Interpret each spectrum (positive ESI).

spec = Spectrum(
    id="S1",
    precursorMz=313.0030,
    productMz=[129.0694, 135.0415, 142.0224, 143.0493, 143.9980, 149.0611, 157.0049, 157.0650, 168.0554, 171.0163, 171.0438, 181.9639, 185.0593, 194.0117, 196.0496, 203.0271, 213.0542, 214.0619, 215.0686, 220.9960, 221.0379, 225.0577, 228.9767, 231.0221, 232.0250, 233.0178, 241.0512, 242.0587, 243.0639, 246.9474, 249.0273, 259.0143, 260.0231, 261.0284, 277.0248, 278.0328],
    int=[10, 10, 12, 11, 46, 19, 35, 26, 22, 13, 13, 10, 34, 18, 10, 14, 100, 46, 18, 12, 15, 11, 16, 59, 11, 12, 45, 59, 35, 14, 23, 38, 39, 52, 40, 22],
    label=["C10H9+ (loss of C4H2Cl2O4)", "", "", "C10H7O+ (loss of C4H4Cl2O3)", "", "C9H9O2+ (loss of C5H2Cl2O2)", "C7H6ClO2+ (loss of C7H5ClO2)", "C11H9O+ (loss of C3H2Cl2O3)", "", "", "C11H7O2+ (loss of C3H4Cl2O2)", "", "C12H9O2+ (loss of C2H2Cl2O2)", "", "", "C12H8ClO+ (loss of C2H3ClO3)", "C13H9O3+ (loss of CH2Cl2O)", "", "C13H11O3+ (loss of CCl2O)", "", "C12H10ClO2+ (loss of C2HClO2)", "", "", "C13H8ClO2+ (loss of CH3ClO2)", "", "", "", "", "C14H11O4+ (loss of Cl2)", "", "", "C14H8ClO3+ (loss of H3ClO)", "", "", "C14H10ClO4+ (loss of HCl)", ""]
)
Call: Likely formula C14H10Cl2O4 ([M+H]+, ion C14H11Cl2O4+). Confidence 0.85. RT = 1.1 min

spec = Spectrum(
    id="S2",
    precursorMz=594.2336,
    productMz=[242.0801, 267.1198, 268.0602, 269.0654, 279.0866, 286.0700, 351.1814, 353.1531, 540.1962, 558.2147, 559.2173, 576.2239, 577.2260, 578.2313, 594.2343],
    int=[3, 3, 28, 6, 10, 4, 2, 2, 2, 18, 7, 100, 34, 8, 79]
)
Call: Formula candidates: C30H37NNaO10+ (score 0.39, explains 95%). Neutral losses: H2O to 576.2239, 2 H2O to 558.2147. RT = 2.7 min

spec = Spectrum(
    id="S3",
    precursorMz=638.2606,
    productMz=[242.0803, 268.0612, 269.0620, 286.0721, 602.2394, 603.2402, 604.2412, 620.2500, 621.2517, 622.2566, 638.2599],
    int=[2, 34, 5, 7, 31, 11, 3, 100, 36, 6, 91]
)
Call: Formula candidates: C32H41NNaO11+ (score 0.23, explains 91%). Neutral losses: H2O to 620.2500, 2 H2O to 602.2394. RT = 2.7 min

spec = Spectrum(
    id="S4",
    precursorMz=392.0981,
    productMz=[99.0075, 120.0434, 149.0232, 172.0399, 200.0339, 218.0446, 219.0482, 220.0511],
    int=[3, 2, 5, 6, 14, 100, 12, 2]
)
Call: Formula candidates: C18H18NO9+ (score 0.80, explains 94%). Under C18H18NO9+: fragment formulas: 218.0446 C11H8NO4+, 200.0339 C11H6NO3+, 172.0399 C10H6NO2+, 149.0232 C8H5O3+. RT = 3.0 min

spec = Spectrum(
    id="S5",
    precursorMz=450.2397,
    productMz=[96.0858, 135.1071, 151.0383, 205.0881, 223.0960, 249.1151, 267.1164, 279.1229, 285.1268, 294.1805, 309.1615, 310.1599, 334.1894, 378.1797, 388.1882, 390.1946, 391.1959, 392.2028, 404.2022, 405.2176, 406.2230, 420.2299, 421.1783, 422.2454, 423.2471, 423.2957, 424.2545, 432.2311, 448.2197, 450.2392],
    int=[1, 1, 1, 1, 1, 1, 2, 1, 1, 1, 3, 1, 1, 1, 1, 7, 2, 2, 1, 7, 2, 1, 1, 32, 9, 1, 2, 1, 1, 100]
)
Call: Formula candidates: C26H32N3O4+ (score 0.45, explains 69%). Neutral losses: CO to 422.2454, CH3NO to 405.2176. RT = 3.0 min

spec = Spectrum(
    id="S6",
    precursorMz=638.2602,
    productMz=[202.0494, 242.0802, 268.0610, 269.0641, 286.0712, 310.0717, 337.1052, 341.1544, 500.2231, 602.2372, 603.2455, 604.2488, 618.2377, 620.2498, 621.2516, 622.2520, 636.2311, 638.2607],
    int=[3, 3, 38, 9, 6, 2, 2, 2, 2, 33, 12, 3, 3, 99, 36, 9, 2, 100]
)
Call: Neutral losses: H2O to 620.2498, 2 H2O to 602.2372. RT = 3.0 min

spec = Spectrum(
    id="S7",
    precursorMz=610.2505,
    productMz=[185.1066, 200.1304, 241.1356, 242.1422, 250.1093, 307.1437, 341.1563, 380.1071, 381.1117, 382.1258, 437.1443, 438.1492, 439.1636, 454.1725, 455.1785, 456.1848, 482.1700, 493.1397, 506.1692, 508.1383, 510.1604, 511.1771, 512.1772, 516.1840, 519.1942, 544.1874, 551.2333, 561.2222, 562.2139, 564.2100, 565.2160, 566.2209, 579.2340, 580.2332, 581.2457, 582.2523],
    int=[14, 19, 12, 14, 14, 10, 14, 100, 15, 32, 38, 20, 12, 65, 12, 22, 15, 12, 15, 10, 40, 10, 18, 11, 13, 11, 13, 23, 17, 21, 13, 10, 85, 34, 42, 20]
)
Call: Neutral losses: CO to 582.2523, C2H6O to 564.2100. RT = 3.1 min

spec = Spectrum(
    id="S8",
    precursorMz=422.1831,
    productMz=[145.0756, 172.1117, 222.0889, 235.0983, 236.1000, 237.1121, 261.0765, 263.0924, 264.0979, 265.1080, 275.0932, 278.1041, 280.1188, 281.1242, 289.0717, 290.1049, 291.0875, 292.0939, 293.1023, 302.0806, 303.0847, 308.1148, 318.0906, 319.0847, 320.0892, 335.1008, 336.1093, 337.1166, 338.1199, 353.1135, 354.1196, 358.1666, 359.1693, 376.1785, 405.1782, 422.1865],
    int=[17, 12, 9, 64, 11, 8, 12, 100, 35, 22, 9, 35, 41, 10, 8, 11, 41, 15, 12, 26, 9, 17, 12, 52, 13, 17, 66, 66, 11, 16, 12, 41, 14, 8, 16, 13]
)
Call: Formula candidates: C21H28NO8+ (score 0.20, explains 96%). Neutral losses: CH2O2 + H2O to 358.1666, C5H8 to 354.1196. RT = 3.1 min

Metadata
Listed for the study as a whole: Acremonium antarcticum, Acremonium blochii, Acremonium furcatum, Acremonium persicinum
Acquired on: impact HD
Preparation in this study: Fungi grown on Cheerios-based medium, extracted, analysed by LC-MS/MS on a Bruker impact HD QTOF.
Method: LC-MS/MS, Bruker impact HD
Medium: Cheerios-based medium
Data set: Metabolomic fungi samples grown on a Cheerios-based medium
Keywords: Metabolomic, fungi, Microbes, Cheerios
